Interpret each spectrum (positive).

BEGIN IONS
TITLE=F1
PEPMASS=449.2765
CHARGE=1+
70.065 489 C4H8N+
72.081 248 C4H10N+
84.081 568 C5H10N+
86.097 904 C5H12N+
116.071 183 C5H10NO2+
120.081 240 C8H10N+
124.076 168 C7H10NO+
129.103 104 C6H13N2O+
130.087 251 C6H12NO2+
132.102 238 C6H14NO2+
136.076 197 C8H10NO+
157.134 103 C8H17N2O+
166.086 149 C9H12NO2+
173.129 110 C8H17N2O2+
180.102 999 C10H14NO2+
181.106 110
185.129 88 C9H17N2O2+
196.098 136 C10H14NO3+
209.129 125 C11H17N2O2+
221.081 82 C12H13O4+
222.084 115
223.087 108 C14H11N2O+
267.134 84 C13H19N2O4+
274.119 166 C14H16N3O3+
292.203 93 C16H26N3O2+
303.170 390 C17H23N2O3+
304.173 79
338.169 144
END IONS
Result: Best ion formula, uncertain: C23H37N4O5+. This spectrum alone may not be enough to confirm it. Retention time: 2.7 min.

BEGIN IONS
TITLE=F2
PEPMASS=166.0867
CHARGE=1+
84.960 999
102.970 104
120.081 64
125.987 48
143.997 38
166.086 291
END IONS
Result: Composition C9H12NO2+; not identified further. Some main peaks are unassigned, so the spectrum may be mixed. Retention time: 2.8 min.

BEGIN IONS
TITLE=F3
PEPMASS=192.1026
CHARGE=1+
59.050 31 C3H7O+
67.055 20 C5H7+
83.086 14 C6H11+
91.054 16 C7H7+
91.892 21
95.086 32 C7H11+
107.960 130
108.961 14
110.009 34
123.965 13
128.020 117
129.020 14
131.086 13 C10H11+
133.065 20 C9H9O+
133.102 69 C10H13+
135.044 16 C8H7O2+
136.076 29 C8H10NO+
138.055 24 C7H8NO2+
148.076 238 C9H10NO+
149.079 25
151.950 48
164.107 54 C10H14NO+
166.020 21
169.961 14
170.973 14
174.092 20 C11H12NO+
175.112 17
192.102 999 precursor
END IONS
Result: Composition C11H14NO2+; not identified further. This scan alone may not settle the call. Retention time: 2.8 min.

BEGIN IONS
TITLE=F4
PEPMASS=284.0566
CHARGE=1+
84.081 22
107.073 35
121.065 27
122.060 29
130.065 31
136.076 353
137.080 27
205.071 888 C9H10F3NO+•
206.075 81
220.058 87 C9H9F3NO2+
268.097 33
284.057 999 precursor
END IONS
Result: Tentatively Cc1c(OCC(F)(F)F)ccnc1CS(C)(=O)=O (C10H12F3NO3S, [M+H]+). Class: Pyridines and derivatives. Retention time: 2.8 min.
Structure candidates for C10H12F3NO3S [M+H]+, most likely first: Cc1c(OCC(F)(F)F)ccnc1CS(C)(=O)=O: 55%; Cc1c(OCC(F)(F)F)ccnc1CS(=O)CO: 8%; other: 37%

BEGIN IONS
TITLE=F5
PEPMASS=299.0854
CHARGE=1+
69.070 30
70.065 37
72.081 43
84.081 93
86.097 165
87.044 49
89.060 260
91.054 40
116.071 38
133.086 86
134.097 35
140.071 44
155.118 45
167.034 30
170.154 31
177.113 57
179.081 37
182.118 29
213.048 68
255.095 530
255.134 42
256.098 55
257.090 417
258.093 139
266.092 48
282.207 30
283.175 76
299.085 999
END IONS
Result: Best ion formula, uncertain: C16H15N2O2S+. This scan alone may not settle the call. Retention time: 2.8 min.

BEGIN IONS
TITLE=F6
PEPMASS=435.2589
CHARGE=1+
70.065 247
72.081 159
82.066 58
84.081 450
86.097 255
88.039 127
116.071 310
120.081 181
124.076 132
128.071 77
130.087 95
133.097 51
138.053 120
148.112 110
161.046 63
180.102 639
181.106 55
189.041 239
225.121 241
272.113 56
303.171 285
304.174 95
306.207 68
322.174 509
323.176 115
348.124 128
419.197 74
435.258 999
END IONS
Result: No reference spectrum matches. No confident formula. By mass alone: 148.112 C10H14N+, 133.097 C5H13N2O2+, 130.087 C6H12NO2+, 128.071 C6H10NO2+, 124.076 C7H10NO+, 120.081 C8H10N+, 116.071 C5H10NO2+, 88.039 C3H6NO2+, 86.097 C5H12N+, 84.081 C5H10N+, 82.066 C5H8N+, 72.081 C4H10N+, 70.065 C4H8N+. Retention time: 2.8 min.

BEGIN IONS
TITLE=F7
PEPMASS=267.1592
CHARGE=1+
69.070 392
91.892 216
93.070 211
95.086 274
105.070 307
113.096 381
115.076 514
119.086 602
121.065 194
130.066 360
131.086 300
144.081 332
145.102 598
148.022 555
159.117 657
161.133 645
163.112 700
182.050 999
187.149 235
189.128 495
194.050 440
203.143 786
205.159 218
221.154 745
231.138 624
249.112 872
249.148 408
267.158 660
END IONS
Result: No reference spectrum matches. No confident formula. Losses from the precursor: H2O to 249.148, 2 H2O to 231.138, CH2O2 to 221.154, CH2O2 + H2O to 203.143. By mass alone: 163.112 C11H15O+, 161.133 C12H17+, 159.117 C12H15+, 145.102 C11H13+, 144.081 C10H10N+, 131.086 C10H11+, 130.066 C9H8N+, 121.065 C8H9O+, 119.086 C9H11+, 115.076 C6H11O2+, 113.096 C7H13O+, 105.070 C8H9+, 95.086 C7H11+, 93.070 C7H9+, 69.070 C5H9+. Retention time: 2.8 min.

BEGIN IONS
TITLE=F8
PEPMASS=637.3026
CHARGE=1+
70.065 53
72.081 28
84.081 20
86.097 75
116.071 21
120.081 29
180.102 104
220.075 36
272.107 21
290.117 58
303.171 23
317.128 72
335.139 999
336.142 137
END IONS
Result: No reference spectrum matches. No confident formula. By mass alone: 86.097 C5H12N+, 70.065 C4H8N+. Retention time: 2.8 min.

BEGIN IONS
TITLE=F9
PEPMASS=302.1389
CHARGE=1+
70.065 21
84.081 56 C5H10N+
86.097 42 C5H12N+
121.065 916 C8H9O+
122.068 67
123.044 182 C7H7O2+
124.076 207 C7H10NO+
137.060 22
138.092 380 C8H12NO+
139.095 45
161.096 26
180.102 999 C10H14NO2+
181.105 44
189.066 45
190.070 40
302.138 127 precursor
END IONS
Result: Tentatively Dihydro-N-Caffeoyltyramine, O=C(CCc1ccc(O)c(O)c1)NCCc1ccc(O)cc1 (C17H19NO4, [M+H]+). Retention time: 2.8 min.
Structure candidates for C17H19NO4 [M+H]+, most likely first: Dihydro-N-Caffeoyltyramine, O=C(CCc1ccc(O)c(O)c1)NCCc1ccc(O)cc1: 67%; O=CN1CCC2=C(CCC(=O)C2)C1Cc1ccc(O)c(O)c1: 12%; other: 21%

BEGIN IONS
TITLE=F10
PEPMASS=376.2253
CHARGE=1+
69.034 310 C4H5O+
70.065 53 C4H8N+
73.029 61 C3H5O2+
83.049 71 C5H7O+
86.097 34
87.044 326 C4H7O2+
89.060 999
90.063 29
99.044 182 C5H7O2+
100.052 37
111.044 111 C6H7O2+
113.060 27
122.065 115
125.060 26
129.055 40 C6H9O3+
131.071 47 C6H11O3+
133.086 431
144.078 47
155.070 83 C8H11O3+
166.092 40
173.081 26
175.097 43 C8H15O4+
177.112 68
197.110 48 C10H17N2S+
219.123 78
229.155 26
241.136 53
263.150 42
END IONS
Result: Best ion formula, uncertain: C17H34N3O4S+. This scan alone may not settle the call. Retention time: 2.9 min.

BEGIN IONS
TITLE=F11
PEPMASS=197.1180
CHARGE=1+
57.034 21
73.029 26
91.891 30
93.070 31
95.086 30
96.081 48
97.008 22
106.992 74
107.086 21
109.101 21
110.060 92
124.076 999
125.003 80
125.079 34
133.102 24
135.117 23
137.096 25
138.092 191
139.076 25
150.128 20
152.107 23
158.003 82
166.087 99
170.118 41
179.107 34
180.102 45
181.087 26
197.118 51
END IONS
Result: Best ion formula, uncertain: C11H17O3+. Some main peaks are unassigned, so the spectrum may be mixed. Retention time: 2.9 min.

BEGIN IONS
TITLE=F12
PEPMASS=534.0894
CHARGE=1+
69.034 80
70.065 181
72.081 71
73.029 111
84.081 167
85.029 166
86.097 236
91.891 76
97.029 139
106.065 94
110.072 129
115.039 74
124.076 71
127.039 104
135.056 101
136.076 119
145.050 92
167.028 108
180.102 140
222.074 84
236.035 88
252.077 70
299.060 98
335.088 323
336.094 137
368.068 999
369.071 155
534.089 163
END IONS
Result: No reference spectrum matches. No confident formula. By mass alone: 145.050 C6H9O4+, 136.076 C8H10NO+, 127.039 C6H7O3+, 124.076 C7H10NO+, 115.039 C5H7O3+, 110.072 C5H8N3+, 106.065 C7H8N+, 97.029 C5H5O2+, 86.097 C5H12N+, 85.029 C4H5O2+, 84.081 C5H10N+, 73.029 C3H5O2+, 72.081 C4H10N+, 70.065 C4H8N+, 69.034 C4H5O+. Retention time: 2.9 min.

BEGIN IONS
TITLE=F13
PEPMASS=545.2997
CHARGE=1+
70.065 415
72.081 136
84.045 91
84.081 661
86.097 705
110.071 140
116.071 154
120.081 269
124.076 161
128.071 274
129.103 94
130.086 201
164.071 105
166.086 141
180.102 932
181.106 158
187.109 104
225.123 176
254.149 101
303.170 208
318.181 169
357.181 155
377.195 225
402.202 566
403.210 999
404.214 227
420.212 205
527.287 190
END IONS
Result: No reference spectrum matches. No confident formula. By mass alone: 130.086 C6H12NO2+, 129.103 C6H13N2O+, 128.071 C6H10NO2+, 124.076 C7H10NO+, 120.081 C8H10N+, 116.071 C5H10NO2+, 110.071 C5H8N3+, 86.097 C5H12N+, 84.081 C5H10N+, 84.045 C4H6NO+, 72.081 C4H10N+, 70.065 C4H8N+. Retention time: 2.9 min.

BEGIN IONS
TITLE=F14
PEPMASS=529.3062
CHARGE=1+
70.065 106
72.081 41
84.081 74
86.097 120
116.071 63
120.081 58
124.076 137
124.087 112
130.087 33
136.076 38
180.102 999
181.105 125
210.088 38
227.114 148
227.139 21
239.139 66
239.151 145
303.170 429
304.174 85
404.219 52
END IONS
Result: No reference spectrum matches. Formula candidates: C25H45N4O6S+, score 0.26. By mass alone: 124.087 C6H10N3+, 124.076 C7H10NO+, 120.081 C8H10N+, 116.071 C5H10NO2+, 86.097 C5H12N+, 84.081 C5H10N+, 70.065 C4H8N+. Retention time: 2.9 min.

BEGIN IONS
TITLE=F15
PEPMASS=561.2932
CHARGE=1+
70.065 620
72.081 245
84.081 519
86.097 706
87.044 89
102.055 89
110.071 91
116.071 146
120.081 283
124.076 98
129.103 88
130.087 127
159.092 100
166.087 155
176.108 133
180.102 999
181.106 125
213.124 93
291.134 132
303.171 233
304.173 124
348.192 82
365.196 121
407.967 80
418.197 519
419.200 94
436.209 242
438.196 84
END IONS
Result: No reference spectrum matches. Formula candidates: C28H41N4O8+, score 0.09. By mass alone: 159.092 C10H11N2+, 130.087 C6H12NO2+, 129.103 C6H13N2O+, 124.076 C7H10NO+, 120.081 C8H10N+, 116.071 C5H10NO2+, 110.071 C5H8N3+, 102.055 C4H8NO2+, 87.044 C4H7O2+, 86.097 C5H12N+, 84.081 C5H10N+, 72.081 C4H10N+, 70.065 C4H8N+. Retention time: 2.9 min.

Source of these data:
Source: Homo sapiens
MS platform: Q Exactive
Study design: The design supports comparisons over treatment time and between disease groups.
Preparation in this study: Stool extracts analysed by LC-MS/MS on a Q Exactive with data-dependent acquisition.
Sample metadata: clinical group: Crohn's disease; time: week 2; material: feces
Study: Untargeted Metabolomics Samples UCSD
Keywords: untargeted metabolomics, LCMS
MassIVE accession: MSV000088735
